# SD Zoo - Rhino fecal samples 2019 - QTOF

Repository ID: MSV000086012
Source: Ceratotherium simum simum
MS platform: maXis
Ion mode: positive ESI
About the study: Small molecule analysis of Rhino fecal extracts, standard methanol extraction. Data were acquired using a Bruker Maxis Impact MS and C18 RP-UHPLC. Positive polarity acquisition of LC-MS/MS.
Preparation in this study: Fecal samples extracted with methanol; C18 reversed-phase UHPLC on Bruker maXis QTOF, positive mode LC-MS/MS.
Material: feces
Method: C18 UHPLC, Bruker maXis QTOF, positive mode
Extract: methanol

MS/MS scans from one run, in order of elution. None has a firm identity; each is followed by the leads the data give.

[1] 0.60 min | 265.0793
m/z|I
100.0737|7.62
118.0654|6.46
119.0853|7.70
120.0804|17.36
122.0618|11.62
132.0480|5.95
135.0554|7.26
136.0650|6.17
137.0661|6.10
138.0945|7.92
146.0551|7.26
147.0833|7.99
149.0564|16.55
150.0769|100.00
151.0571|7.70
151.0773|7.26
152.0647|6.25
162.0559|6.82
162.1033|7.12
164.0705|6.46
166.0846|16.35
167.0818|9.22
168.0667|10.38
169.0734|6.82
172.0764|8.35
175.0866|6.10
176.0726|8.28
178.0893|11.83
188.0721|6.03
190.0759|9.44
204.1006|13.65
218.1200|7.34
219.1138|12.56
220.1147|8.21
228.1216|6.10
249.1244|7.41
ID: [M+Na]+ of C10H14N2O5; probably 5-Methyl-3-deoxyuridine, Cc1cn(C2OC(CO)CC2O)c(=O)[nH]c1=O or a near isomer. Class: Pyrimidine nucleosides. Another ion of the same compound would help confirm this. Confidence 0.70.
Peaks:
  118.0654 = C8H8N+
  119.0853 = C9H11+
  120.0804 = C8H10N+
  135.0554 = C7H7N2O+
  150.0769 = C5H12NO4+
  162.0559 = C9H8NO2+
  164.0705 = C9H10NO2+
  166.0846 = C7H13NNaO2+
  167.0818 = C8H11N2O2+
  168.0667 = C8H10NO3+
  169.0734 = C9H10N2Na+

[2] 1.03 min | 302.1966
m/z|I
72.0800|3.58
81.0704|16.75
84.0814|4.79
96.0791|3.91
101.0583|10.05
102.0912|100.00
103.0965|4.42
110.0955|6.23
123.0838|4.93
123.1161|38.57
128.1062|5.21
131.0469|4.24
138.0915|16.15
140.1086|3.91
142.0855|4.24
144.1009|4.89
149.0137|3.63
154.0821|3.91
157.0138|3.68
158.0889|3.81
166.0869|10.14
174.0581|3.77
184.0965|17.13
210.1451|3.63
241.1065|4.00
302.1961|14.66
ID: Tentatively CC1(C)CC(OC(=O)CCC(=O)O)CC(C)(C)N1CCO (C15H27NO5, [M+H]+). Confidence 0.61.
Peaks:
  81.0704 = C6H9+
  84.0814 = C5H10N+
  101.0583 = C5H9O2+
  102.0912 = C5H12NO+
  110.0955 = C7H12N+
  123.1161 = C9H15+
  128.1062 = C7H14NO+
  138.0915 = C8H12NO+
  142.0855 = C7H12NO2+
  144.1009 = C7H14NO2+
  166.0869 = C9H12NO2+
  184.0965 = C9H14NO3+
  302.1961 = C15H28NO5+ precursor
Candidates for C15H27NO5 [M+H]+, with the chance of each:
  CC1(C)CC(OC(=O)CCC(=O)O)CC(C)(C)N1CCO 61%
  CC1(C)CC(O)CC(C)(C)N1CCOC(=O)CCC(=O)O 5%
  CCON1C(C)(C)CC(OC(=O)CCC(=O)O)CC1(C)C 4%
  CC(O)N1C(C)(C)CC(OC(=O)CCC(=O)O)CC1(C)C 3%
  not listed 27%

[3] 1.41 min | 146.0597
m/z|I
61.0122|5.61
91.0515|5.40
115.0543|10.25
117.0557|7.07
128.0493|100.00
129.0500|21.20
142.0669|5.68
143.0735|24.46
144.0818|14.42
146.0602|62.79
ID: Ion formula C9H8NO+; adduct and structure open. Class: Isoquinolines and derivatives. A better scan would help confirm this. Confidence 0.98.
Peaks:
  128.0493 = C9H6N+
  146.0602 = C9H8NO+ precursor

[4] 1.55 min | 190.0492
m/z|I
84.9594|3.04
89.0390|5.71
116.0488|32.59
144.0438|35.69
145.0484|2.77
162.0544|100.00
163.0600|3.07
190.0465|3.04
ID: Tentatively Kynurenic acid, O=C(O)c1cc(=O)c2ccccc2[nH]1 or a related isomer (C10H7NO3, [M+H]+). Confidence 0.54.
Peaks:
  89.0390 = C7H5+
  116.0488 = C8H6N+
  144.0438 = C9H6NO+
  162.0544 = C9H8NO2+
Candidates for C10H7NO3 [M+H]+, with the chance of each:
  Kynurenic acid, O=C(O)c1cc(=O)c2ccccc2[nH]1 40%
  8-hydroxy-2-quinolinecarboxylic acid, O=C(O)c1ccc2cccc(O)c2n1 5%
  not listed 55%

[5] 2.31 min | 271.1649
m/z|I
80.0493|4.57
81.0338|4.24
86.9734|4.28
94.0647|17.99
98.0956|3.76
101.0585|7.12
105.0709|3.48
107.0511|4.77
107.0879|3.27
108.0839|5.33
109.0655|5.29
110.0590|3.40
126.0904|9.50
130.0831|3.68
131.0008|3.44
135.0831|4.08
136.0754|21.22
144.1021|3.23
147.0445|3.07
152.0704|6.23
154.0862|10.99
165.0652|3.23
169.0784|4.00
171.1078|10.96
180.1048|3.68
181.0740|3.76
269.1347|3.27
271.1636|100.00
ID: C13H23N2O4+; most likely C13H22N2O4 as [M+H]+. No structure assigned. A better scan would help confirm this. Confidence 0.73.
Peaks:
  80.0493 = C5H6N+
  81.0338 = C5H5O+
  94.0647 = C6H8N+
  98.0956 = C6H12N+
  101.0585 = C5H9O2+
  105.0709 = C8H9+
  109.0655 = C7H9O+
  110.0590 = C6H8NO+
  126.0904 = C7H12NO+
  136.0754 = C8H10NO+
  144.1021 = C7H14NO2+
  147.0445 = C9H7O2+
  152.0704 = C8H10NO2+
  154.0862 = C8H12NO2+
  271.1636 = C13H23N2O4+ precursor

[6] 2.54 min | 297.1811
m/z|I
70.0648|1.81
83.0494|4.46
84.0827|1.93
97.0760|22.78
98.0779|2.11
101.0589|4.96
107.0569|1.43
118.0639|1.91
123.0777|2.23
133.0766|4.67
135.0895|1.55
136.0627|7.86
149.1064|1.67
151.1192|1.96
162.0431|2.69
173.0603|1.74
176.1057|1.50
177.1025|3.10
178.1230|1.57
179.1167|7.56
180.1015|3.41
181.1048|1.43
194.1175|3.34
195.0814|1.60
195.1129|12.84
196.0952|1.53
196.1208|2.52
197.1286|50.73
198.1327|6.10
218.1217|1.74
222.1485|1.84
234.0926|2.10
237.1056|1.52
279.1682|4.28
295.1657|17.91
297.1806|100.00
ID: Best ion formula, uncertain: C15H25N2O4+. Confidence 0.80.
Peaks:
  83.0494 = C5H7O+
  97.0760 = C5H9N2+
  101.0589 = C5H9O2+
  123.0777 = C3H11N2O3+
  133.0766 = C8H9N2+
  177.1025 = C10H13N2O+
  179.1167 = C10H15N2O+
  180.1015 = C10H14NO2+
  194.1175 = C11H16NO2+
  195.1129 = C10H15N2O2+
  197.1286 = C10H17N2O2+
  279.1682 = C15H23N2O3+
  297.1806 = C15H25N2O4+ precursor

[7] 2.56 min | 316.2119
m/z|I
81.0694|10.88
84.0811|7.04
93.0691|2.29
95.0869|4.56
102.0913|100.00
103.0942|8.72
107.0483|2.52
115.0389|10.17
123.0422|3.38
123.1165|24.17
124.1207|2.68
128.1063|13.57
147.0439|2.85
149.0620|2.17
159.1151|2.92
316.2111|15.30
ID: C16H30NO5+; most likely C16H29NO5 as [M+H]+. No structure assigned. Confidence 0.88.
Peaks:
  81.0694 = C6H9+
  84.0811 = C5H10N+
  102.0913 = C5H12NO+
  115.0389 = C5H7O3+
  123.1165 = C9H15+
  128.1063 = C7H14NO+
  316.2111 = C16H30NO5+ precursor
Candidates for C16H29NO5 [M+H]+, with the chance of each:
  COC(=O)CCC(=O)OCCN1C(C)(C)CC(O)CC1(C)C 11%
  CC1(C)CC(OC(=O)CCCC(=O)O)CC(C)(C)N1CCO (in silico) 3%
  COC(=O)CCC(=O)OC1CC(C)(C)N(CCO)C(C)(C)C1 (in silico) 3%
  not listed 83%

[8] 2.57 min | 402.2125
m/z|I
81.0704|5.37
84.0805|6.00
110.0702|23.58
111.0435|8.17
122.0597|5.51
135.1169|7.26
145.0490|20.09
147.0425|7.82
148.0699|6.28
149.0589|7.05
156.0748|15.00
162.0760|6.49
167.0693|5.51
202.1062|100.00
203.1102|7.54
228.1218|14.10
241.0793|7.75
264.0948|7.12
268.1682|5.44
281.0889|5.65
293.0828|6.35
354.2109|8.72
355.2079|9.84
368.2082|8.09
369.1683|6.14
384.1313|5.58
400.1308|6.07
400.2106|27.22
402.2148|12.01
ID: C19H32NO8+; most likely C19H31NO8 as [M+H]+. No structure assigned. Class: Carboxylic acids and derivatives. A better scan would help confirm this. Confidence 0.92.
Peaks:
  81.0704 = C6H9+
  84.0805 = C5H10N+
  111.0435 = C6H7O2+
  122.0597 = C7H8NO+
  135.1169 = C10H15+
  145.0490 = C6H9O4+
  149.0589 = C9H9O2+
  162.0760 = C6H12NO4+
  167.0693 = C9H11O3+
  202.1062 = C9H16NO4+
  228.1218 = C11H18NO4+
  268.1682 = C18H22NO+
Candidates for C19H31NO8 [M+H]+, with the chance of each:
  CC1(C)CC(OC(=O)CCC(=O)O)CC(C)(C)N1CCOC(=O)CCC(=O)O (in silico) 20%
  not listed 80%

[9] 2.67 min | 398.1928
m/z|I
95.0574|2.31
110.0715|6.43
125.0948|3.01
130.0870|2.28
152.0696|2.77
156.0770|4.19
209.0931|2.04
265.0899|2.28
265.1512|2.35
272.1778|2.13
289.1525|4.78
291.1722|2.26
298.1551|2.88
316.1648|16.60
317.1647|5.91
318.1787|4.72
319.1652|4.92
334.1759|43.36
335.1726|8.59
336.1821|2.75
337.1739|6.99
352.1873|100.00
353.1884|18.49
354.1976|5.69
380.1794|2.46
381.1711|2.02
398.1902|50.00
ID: Best ion formula, uncertain: C18H28N3O7+. Confidence 0.64.
Peaks:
  110.0715 = C5H8N3+
  156.0770 = C6H10N3O2+
  316.1648 = C17H22N3O3+
  319.1652 = C17H23N2O4+
  334.1759 = C17H24N3O4+
  337.1739 = C17H25N2O5+
  352.1873 = C17H26N3O5+
  398.1902 = C18H28N3O7+ precursor

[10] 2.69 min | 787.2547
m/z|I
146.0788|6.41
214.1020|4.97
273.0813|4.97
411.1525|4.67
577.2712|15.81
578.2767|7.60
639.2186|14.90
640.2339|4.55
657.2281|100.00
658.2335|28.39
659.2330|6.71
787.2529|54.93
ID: Best ion formula, uncertain: C31H44N6O16P+. Class: Organooxygen compounds. Confidence 0.86.
Candidates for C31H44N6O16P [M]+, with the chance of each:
  CC1Nc2nc(N)[nH]c(=O)c2[N+]2=CN(c3ccc(CC(O)C(O)C(O)COC4OC(COP(=O)(O)OC(CCC(=O)O)C(=O)O)C(O)C4O)cc3)C(C)C12 30%
  not listed 70%

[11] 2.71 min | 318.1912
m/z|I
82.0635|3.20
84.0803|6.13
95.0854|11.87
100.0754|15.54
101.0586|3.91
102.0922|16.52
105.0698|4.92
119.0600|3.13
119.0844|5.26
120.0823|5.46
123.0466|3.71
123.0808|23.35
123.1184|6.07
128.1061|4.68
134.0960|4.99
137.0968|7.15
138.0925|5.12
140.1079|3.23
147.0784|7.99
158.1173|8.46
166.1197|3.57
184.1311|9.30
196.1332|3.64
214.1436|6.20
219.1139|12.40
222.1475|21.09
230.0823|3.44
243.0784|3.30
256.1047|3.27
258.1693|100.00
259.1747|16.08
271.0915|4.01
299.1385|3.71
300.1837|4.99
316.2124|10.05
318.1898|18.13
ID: Best ion formula, uncertain: C15H28NO6+. Confidence 0.79.
Peaks:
  84.0803 = C5H10N+
  95.0854 = C7H11+
  100.0754 = C5H10NO+
  102.0922 = C5H12NO+
  105.0698 = C8H9+
  119.0844 = C9H11+
  123.0808 = C8H11O+
  128.1061 = C7H14NO+
  134.0960 = C9H12N+
  137.0968 = C9H13O+
  138.0925 = C8H12NO+
  158.1173 = C8H16NO2+
  214.1436 = C11H20NO3+
  222.1475 = C13H20NO2+
  258.1693 = C13H24NO4+
  318.1898 = C15H28NO6+ precursor

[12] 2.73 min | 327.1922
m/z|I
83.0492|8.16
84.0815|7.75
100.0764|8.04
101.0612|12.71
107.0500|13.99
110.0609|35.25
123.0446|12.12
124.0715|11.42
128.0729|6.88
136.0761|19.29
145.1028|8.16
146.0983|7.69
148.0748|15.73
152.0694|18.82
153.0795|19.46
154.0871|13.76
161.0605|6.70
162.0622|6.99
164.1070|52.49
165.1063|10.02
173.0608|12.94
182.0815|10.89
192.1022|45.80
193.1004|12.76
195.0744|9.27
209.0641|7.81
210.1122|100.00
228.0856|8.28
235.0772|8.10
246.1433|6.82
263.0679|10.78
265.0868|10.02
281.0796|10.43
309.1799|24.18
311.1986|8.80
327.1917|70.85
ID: Best ion formula, uncertain: C16H27N2O5+. Confidence 0.65.
Peaks:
  83.0492 = C5H7O+
  84.0815 = C5H10N+
  100.0764 = C5H10NO+
  107.0500 = C7H7O+
  110.0609 = C6H8NO+
  123.0446 = C7H7O2+
  136.0761 = C8H10NO+
  148.0748 = C9H10NO+
  152.0694 = C8H10NO2+
  154.0871 = C8H12NO2+
  161.0605 = C10H9O2+
  164.1070 = C10H14NO+
  173.0608 = C11H9O2+
  182.0815 = C9H12NO3+
  192.1022 = C11H14NO2+
  193.1004 = C15H13+
  210.1122 = C11H16NO3+
  228.0856 = C10H14NO5+
  309.1799 = C16H25N2O4+
  327.1917 = C16H27N2O5+ precursor

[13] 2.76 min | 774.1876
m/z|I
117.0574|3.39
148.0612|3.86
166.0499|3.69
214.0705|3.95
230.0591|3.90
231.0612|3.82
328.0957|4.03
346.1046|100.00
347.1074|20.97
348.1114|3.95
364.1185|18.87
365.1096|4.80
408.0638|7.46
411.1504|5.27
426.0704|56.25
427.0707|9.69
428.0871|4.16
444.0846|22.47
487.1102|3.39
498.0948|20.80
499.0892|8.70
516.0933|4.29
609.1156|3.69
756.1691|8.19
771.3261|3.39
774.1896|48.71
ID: Tentatively CC(OP(=O)(O)OCC(O)C(O)C(O)Cn1c2cc(=O)ccc-2cc2c(O)nc(O)nc21)C(=O)NC(CCC(=O)NC(CCC(=O)O)C(=O)O)C(=O)O (C29H36N5O18P, [M+H]+). Confidence 0.56.
Peaks:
  756.1691 = C29H35N5O17P+
  774.1896 = C29H37N5O18P+ precursor
Candidates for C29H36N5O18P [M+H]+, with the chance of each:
  CC(OP(=O)(O)OCC(O)C(O)C(O)Cn1c2cc(=O)ccc-2cc2c(O)nc(O)nc21)C(=O)NC(CCC(=O)NC(CCC(=O)O)C(=O)O)C(=O)O 56%
  not listed 44%

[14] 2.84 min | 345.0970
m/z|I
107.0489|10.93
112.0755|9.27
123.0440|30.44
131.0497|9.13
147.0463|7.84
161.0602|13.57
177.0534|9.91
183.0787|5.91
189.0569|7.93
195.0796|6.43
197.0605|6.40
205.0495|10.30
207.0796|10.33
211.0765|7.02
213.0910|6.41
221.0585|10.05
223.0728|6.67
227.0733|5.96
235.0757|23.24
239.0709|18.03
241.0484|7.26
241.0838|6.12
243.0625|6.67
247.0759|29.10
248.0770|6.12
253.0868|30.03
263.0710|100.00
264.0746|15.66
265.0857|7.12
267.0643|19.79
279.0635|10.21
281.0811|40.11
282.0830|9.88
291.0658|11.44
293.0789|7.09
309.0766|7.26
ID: C18H17O7+; most likely C18H16O7 as [M+H]+. No structure assigned. Confidence 0.82.
Peaks:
  107.0489 = C7H7O+
  123.0440 = C7H7O2+
  131.0497 = C9H7O+
  161.0602 = C10H9O2+
  177.0534 = C10H9O3+
  195.0796 = C14H11O+
  197.0605 = C13H9O2+
  205.0495 = C11H9O4+
  207.0796 = C15H11O+
  211.0765 = C14H11O2+
  213.0910 = C14H13O2+
  221.0585 = C15H9O2+
  235.0757 = C16H11O2+
  239.0709 = C15H11O3+
  241.0484 = C14H9O4+
  241.0838 = C15H13O3+
  247.0759 = C17H11O2+
  253.0868 = C16H13O3+
  263.0710 = C17H11O3+
  265.0857 = C17H13O3+
  267.0643 = C16H11O4+
  279.0635 = C17H11O4+
  281.0811 = C17H13O4+
  291.0658 = C18H11O4+
  309.0766 = C18H13O5+

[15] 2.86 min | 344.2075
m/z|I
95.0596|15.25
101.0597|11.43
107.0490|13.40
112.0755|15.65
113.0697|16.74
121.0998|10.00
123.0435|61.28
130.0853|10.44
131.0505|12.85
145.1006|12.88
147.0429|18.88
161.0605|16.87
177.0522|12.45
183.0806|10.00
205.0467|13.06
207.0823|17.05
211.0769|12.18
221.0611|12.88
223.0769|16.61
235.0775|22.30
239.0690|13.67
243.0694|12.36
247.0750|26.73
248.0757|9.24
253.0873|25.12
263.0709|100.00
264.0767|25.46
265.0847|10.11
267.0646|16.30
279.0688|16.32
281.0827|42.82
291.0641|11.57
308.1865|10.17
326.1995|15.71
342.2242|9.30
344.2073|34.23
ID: Likely calcium adduct ion: CaC17H36O2S+. Confidence 0.65.

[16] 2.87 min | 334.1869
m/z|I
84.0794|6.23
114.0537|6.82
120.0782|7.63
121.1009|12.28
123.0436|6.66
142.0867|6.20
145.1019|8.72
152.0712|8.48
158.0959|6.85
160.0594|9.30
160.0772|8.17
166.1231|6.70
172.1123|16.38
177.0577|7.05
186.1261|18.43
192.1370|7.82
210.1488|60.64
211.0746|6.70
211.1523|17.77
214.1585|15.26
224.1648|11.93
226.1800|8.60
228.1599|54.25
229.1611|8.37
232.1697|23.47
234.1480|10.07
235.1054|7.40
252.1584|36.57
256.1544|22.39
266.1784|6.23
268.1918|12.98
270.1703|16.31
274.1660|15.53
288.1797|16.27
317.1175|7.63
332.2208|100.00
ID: Precursor loses CH2O2 to 288.1797, C2H4O2 to 274.1660, CH2O2 + H2O to 270.1703. Low-mass fragments fit 172.1123 C12H14N+, 145.1019 C11H13+, 121.1009 C9H13+, 84.0794 C5H10N+.
